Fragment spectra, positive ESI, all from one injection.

{"spectrum": "S1", "precursor_mz": 559.1300, "peaks": [[123.0143, 1], [171.0484, 2], [171.1259, 1], [176.9706, 12, "C7H3ClNaO2+"], [194.9835, 18], [223.0455, 2], [224.0446, 2], [225.0297, 3], [226.0440, 1, "C12H8N3S+"], [227.0260, 2], [263.1259, 2], [268.9836, 1], [269.0259, 2], [283.0360, 2], [285.9983, 2, "C11H6ClN3NaO3+"], [286.9941, 2, "C10H5ClN4NaO3+"], [287.9949, 1], [299.0479, 3], [300.0522, 2], [301.0465, 3], [356.0628, 3], [357.0599, 6], [358.0614, 3], [369.3278, 15], [370.3296, 2], [471.2874, 3], [545.3128, 1], [559.1293, 100, "precursor"]]}
Result: Tentative composition C26H25ClN6NaO3S+. This scan alone may not settle the call. It comes off at 6.2 min.
Candidates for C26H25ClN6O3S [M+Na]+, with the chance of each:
- N#CCCN(C1CCCC1)S(=O)(=O)c1ccc(Nc2ncc3c(n2)-c2ccc(Cl)cc2NC(=O)C3)cc1 0.08
- [C-]#[N+]CCN(C1CCCC1)S(=O)(=O)c1ccc(Nc2ncc3c(n2)-c2ccc(Cl)cc2NC(=O)C3)cc1 0.03
- none of these 0.89

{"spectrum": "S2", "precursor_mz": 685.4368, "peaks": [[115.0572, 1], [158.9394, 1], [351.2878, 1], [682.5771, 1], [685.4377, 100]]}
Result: Ion formula C42H63NaO4P+; adduct and structure open. This ion alone may not settle the call. It comes off at 8.3 min.

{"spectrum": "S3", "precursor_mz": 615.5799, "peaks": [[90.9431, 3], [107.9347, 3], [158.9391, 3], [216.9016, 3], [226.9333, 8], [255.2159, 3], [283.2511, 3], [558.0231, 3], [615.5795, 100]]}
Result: Reads as inorganic or metal-containing ion. It comes off at 9.0 min.

{"spectrum": "S4", "precursor_mz": 850.2549, "peaks": [[149.0182, 6], [223.0458, 20, "C7H11O8+"], [224.0464, 6], [225.0244, 8, "C6H9O9+"], [239.0786, 5], [266.9856, 7], [281.0374, 9], [284.9959, 24, "C6H7NO12+•"], [285.9980, 7], [297.0689, 7], [298.0714, 5, "C16H12NO5+"], [299.0504, 32], [300.0504, 9, "C15H10NO6+"], [341.0083, 11], [355.0603, 100], [356.0611, 39], [357.0583, 19], [358.0583, 5], [359.0189, 35], [360.0207, 18, "C12H10NO12+"], [361.0154, 7], [371.0920, 31, "C23H15O5+"], [372.0923, 12, "C15H18NO10+"], [373.0856, 11], [429.0845, 21, "C24H15NO7+•"], [430.0848, 10], [431.0815, 10, "C17H19O13+"], [445.1129, 8, "C22H21O10+"]]}
Result: Tentative composition C42H44NO18+. This ion alone may not settle the call. It comes off at 7.6 min.

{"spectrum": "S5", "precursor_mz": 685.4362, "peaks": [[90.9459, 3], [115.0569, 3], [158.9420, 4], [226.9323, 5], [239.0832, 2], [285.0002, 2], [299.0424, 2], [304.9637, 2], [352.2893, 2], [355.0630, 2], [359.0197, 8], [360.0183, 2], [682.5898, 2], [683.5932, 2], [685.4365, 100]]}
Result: Ion formula C42H63NaO4P+; adduct and structure open. This ion alone may not settle the call. It comes off at 8.9 min.

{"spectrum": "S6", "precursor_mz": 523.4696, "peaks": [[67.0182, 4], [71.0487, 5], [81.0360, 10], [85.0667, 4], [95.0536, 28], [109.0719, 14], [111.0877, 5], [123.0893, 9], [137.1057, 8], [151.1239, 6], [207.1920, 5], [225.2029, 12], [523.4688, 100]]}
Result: Low-mass fragments fit 71.0487 C4H7O+, 67.0182 C4H3O+. It comes off at 6.6 min.

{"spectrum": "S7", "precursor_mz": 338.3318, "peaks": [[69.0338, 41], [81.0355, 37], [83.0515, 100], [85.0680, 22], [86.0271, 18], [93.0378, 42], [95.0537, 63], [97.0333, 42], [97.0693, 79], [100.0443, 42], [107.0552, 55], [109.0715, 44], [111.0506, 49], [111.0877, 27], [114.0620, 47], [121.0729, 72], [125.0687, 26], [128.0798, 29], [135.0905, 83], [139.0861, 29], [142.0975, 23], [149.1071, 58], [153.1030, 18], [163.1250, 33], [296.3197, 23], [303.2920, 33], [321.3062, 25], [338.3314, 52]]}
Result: Losses from the precursor: C2H2O to 296.3197. Low-mass fragments fit 69.0338 C4H5O+. It comes off at 6.8 min.

{"spectrum": "S8", "precursor_mz": 703.4495, "peaks": [[158.9427, 5], [194.9827, 11, "C6H5NaO4P+"], [363.1616, 8], [439.1947, 28], [495.2618, 100, "C28H41NaO4P+"], [496.2694, 8], [551.3248, 96, "C32H49NaO4P+ (loss of C10H16O)"], [552.3329, 10], [607.3938, 92], [608.3971, 7], [663.4559, 84, "C42H64O4P+ (loss of HNaO)"], [664.4607, 5], [701.4105, 22], [703.4573, 7]]}
Result: Tentative composition C42H65NaO5P+. It comes off at 8.5 min.

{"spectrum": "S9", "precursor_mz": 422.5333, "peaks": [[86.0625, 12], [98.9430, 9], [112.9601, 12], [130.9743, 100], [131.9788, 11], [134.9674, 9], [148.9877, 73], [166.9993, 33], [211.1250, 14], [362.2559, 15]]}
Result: Reads as inorganic or metal-containing ion. This scan alone may not settle the call. It comes off at 5.3 min.

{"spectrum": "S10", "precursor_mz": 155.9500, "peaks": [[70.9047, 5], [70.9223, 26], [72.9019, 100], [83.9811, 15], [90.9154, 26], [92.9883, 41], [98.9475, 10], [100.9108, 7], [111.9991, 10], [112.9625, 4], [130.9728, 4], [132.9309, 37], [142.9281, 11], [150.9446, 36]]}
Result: Reads as inorganic or metal-containing ion. It comes off at 9.5 min.

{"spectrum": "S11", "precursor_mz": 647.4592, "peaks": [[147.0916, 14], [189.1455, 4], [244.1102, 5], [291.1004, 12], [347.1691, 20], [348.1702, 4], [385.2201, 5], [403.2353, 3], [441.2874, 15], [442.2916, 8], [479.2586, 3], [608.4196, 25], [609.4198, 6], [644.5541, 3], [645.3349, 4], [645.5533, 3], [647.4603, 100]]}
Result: Tentative composition C42H64O3P+. This spectrum alone may not be enough to confirm it. It comes off at 7.9 min.

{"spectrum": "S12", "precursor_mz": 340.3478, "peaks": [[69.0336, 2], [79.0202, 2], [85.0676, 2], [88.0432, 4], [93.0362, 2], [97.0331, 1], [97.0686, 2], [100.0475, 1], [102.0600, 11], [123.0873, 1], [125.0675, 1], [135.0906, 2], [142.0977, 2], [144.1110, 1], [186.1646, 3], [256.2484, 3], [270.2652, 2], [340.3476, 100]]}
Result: Low-mass fragments fit 69.0336 C4H5O+. It comes off at 7.2 min.

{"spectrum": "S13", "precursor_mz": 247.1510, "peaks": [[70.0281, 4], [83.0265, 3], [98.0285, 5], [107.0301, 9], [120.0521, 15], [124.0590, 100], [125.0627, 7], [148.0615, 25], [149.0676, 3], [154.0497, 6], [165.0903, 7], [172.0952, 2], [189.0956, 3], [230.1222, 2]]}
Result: Unassigned. It comes off at 6.8 min.

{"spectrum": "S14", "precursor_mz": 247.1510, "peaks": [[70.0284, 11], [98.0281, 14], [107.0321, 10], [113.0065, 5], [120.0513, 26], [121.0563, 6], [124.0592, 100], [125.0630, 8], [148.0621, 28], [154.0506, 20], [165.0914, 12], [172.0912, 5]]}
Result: Low-mass fragments fit 70.0284 C3H4NO+. It comes off at 6.1 min.

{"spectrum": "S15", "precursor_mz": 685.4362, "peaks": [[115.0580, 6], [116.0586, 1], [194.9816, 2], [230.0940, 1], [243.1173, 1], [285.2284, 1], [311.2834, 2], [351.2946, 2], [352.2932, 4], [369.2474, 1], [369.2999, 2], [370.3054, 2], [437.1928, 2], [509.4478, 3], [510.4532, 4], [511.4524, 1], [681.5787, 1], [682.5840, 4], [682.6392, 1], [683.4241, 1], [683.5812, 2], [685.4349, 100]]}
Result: Ion formula C42H63NaO4P+; adduct and structure open. This ion alone may not settle the call. It comes off at 7.1 min.

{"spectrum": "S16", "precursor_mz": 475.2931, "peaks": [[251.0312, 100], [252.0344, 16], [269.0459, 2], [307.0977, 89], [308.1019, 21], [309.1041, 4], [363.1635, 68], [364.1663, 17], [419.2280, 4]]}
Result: Tentative composition C26H35N8O+. This ion alone may not settle the call. Much of the strong signal is not assigned to this ion. It comes off at 5.7 min.

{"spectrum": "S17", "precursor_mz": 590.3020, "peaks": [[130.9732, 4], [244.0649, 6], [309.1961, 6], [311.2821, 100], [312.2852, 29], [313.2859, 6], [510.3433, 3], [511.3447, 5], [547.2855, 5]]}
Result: Unassigned. It comes off at 5.6 min.

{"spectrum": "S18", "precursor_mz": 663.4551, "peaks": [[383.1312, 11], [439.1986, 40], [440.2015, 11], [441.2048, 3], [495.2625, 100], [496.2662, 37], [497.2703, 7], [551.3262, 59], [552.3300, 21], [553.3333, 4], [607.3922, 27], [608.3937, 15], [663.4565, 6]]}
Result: Ion formula C42H64O4P+; adduct and structure open. This scan alone may not settle the call. It comes off at 8.4 min.

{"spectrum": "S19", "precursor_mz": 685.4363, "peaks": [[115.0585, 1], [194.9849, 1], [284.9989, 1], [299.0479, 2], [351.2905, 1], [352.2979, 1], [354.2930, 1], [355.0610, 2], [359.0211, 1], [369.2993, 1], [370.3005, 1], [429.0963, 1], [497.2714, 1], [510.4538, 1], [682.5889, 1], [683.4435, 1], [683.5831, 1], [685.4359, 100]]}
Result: Ion formula C42H63NaO4P+; adduct and structure open. This ion alone may not settle the call. It comes off at 7.5 min.

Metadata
Organism: Staphylococcus sp.
Mass spectrometer: impact HD
Preparation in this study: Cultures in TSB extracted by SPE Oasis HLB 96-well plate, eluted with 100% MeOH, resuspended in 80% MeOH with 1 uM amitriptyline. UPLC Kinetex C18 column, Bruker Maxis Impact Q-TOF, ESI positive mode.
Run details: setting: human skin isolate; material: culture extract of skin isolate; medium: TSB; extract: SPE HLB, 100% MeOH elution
Data set: Human Skin Microbiome Isolates
